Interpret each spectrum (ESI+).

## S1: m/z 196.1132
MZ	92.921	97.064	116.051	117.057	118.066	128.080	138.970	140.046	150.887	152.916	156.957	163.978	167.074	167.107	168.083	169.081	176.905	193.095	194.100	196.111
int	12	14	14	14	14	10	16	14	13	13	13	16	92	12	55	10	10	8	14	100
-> Best ion formula, uncertain: C14H14N+. Elutes at 2.8 min.

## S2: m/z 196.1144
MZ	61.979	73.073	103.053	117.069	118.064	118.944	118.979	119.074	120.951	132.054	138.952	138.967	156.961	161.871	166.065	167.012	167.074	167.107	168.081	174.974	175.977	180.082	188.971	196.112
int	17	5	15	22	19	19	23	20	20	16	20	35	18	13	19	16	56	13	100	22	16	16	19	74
ann	-	-	C8H7+	C9H9+	C8H8N+	-	-	-	-	-	-	-	-	-	C12H8N+	-	-	-	C12H10N+	-	-	C13H10N+	-	C14H14N+ (precursor)
-> Likely formula C14H13N ([M+H]+, ion C14H14N+). A better scan would help confirm this. Elutes at 2.8 min.
Possible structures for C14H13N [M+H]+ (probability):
- 9-ethylcarbazole, CCn1c2ccccc2c2ccccc21 0.17
- other 0.83

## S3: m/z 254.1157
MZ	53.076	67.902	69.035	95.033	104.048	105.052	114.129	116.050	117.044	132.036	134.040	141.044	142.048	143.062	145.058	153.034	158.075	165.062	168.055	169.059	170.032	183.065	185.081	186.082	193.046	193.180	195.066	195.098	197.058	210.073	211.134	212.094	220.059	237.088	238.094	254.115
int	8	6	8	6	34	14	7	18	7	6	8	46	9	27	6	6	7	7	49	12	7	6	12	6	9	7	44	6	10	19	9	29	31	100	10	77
ann	-	-	-	-	C7H6N+	-	-	C8H6N+	C7H5N2+	-	-	C9H5N2+	-	C9H7N2+	-	-	-	-	C10H6N3+	-	-	C10H7N4+	C10H9N4+	-	-	-	C11H7N4+	-	C9H5N6+	-	-	C11H10N5+	-	C12H9N6+	-	C12H12N7+ (precursor)
-> Likely formula C12H11N7 ([M+H]+, ion C12H12N7+). Elutes at 3.1 min.
Possible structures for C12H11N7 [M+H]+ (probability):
- Triamterene, Nc1nc(N)c2nc(-c3ccccc3)c(N)nc2n1 0.24
- other 0.76

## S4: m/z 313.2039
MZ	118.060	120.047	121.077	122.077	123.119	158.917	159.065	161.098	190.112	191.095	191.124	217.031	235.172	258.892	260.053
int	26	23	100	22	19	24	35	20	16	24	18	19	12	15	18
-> Best ion formula, uncertain: C18H25N4O+. Much of the strong signal is not assigned to this ion. Elutes at 2.9 min.

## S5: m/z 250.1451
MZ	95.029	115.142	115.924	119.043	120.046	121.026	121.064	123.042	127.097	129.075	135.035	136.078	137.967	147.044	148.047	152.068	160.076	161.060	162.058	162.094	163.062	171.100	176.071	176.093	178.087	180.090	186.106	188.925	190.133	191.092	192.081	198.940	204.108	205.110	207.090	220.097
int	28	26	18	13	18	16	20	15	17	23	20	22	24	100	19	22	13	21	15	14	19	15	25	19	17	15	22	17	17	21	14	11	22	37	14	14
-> Composition C14H20NO3+; not identified further. A better scan would help confirm this. Much of the strong signal is not assigned to this ion. Elutes at 2.7 min.

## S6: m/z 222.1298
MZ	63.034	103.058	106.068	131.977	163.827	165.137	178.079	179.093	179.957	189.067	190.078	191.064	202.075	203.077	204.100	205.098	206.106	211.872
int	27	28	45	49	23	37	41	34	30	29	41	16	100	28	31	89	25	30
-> Best ion formula, uncertain: C16H16N+. Much of the strong signal is not assigned to this ion. Elutes at 2.9 min.

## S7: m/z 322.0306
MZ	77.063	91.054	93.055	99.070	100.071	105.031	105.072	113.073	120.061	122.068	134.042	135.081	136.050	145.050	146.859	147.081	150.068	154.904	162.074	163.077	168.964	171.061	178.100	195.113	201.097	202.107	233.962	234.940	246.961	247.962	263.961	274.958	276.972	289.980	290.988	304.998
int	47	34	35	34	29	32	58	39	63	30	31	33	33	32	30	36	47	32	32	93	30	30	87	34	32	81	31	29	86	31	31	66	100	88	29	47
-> Composition C12H13BrN5O+; not identified further. A better scan would help confirm this. Much of the strong signal is not assigned to this ion. Elutes at 3.1 min.

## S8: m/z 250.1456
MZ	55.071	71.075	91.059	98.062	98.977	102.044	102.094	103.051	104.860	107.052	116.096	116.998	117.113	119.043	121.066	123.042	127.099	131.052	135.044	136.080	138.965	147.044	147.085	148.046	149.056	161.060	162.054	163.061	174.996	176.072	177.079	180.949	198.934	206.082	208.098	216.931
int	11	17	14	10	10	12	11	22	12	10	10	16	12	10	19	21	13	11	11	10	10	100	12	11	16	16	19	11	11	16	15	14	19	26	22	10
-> Best ion formula, uncertain: C14H20NO3+. Much of the strong signal is not assigned to this ion. Elutes at 2.7 min.

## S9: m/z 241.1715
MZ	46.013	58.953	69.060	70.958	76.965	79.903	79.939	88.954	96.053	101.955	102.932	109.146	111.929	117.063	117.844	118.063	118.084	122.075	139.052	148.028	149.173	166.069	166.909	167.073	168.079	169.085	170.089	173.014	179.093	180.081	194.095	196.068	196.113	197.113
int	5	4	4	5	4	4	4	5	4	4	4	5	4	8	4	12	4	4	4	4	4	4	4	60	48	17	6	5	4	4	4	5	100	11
ann	-	-	-	-	-	-	-	-	-	-	-	-	-	-	-	C8H8N+	-	-	-	-	-	-	-	-	C12H10N+	-	-	-	-	-	-	-	C14H14N+	-
-> Likely pheniramine, CN(C)CCC(c1ccccc1)c1ccccn1 (C16H20N2, [M+H]+). A better scan would help confirm this. Elutes at 2.7 min.
Possible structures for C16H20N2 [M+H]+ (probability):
- pheniramine, CN(C)CCC(c1ccccc1)c1ccccn1 0.75
- other 0.25

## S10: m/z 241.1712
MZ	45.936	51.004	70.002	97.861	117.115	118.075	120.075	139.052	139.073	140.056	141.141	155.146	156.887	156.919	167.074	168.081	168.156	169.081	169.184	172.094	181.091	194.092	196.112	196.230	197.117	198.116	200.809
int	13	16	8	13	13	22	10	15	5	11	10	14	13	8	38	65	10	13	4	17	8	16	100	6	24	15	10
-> pheniramine, CN(C)CCC(c1ccccc1)c1ccccn1; C16H20N2, [M+H]+. No standard was run. Elutes at 2.7 min.

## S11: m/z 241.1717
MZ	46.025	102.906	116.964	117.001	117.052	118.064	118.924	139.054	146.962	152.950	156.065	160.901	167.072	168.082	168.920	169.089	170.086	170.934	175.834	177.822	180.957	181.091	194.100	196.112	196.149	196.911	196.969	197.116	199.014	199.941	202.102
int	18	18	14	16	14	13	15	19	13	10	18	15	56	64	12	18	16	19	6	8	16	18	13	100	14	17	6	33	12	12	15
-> Likely pheniramine, CN(C)CCC(c1ccccc1)c1ccccn1 (C16H20N2, [M+H]+). Much of the strong signal is not assigned to this ion. Elutes at 2.6 min.

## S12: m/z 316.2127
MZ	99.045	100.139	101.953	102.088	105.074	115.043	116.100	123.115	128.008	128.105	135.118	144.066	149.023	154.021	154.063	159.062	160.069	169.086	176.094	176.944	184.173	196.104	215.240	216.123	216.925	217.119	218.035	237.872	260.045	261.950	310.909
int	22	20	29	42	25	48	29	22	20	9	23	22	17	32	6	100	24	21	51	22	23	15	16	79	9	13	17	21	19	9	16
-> Likely formula C16H29NO5 ([M+H]+, ion C16H30NO5+). Much of the strong signal is not assigned to this ion. Elutes at 2.8 min.

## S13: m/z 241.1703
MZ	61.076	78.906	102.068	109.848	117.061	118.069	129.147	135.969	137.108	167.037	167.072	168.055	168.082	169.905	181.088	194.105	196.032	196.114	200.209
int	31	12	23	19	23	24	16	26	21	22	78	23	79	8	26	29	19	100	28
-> Composition C16H21N2+; not identified further. Elutes at 3.0 min.

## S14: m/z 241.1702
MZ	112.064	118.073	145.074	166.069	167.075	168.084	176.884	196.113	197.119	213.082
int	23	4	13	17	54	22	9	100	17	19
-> [M+H]+ of C16H20N2; best candidate, uncertain: pheniramine, CN(C)CCC(c1ccccc1)c1ccccn1. Much of the strong signal is not assigned to this ion. Elutes at 2.6 min.

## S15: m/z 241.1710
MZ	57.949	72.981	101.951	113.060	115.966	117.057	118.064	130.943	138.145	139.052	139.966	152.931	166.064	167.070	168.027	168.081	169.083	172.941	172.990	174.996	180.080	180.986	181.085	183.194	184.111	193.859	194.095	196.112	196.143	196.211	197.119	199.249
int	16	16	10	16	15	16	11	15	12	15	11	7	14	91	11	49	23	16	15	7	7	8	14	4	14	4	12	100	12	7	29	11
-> pheniramine, CN(C)CCC(c1ccccc1)c1ccccn1; C16H20N2, [M+H]+. No standard was run. Much of the strong signal is not assigned to this ion. Elutes at 2.6 min.

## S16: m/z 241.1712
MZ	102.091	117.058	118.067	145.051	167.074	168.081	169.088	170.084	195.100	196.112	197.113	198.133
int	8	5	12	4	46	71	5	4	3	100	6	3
ann	-	-	-	-	-	C12H10N+	-	-	-	C14H14N+	-	-
-> Likely pheniramine, CN(C)CCC(c1ccccc1)c1ccccn1 (C16H20N2, [M+H]+). A better scan would help confirm this. Elutes at 2.8 min.
Possible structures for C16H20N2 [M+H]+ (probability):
- pheniramine, CN(C)CCC(c1ccccc1)c1ccccn1 0.77
- other 0.23

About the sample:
Instrument: maXis
Run details: dose: 10 µM; run type: standard; extract: methanol
Title: NIH Pharmacologically Active Library
Accession: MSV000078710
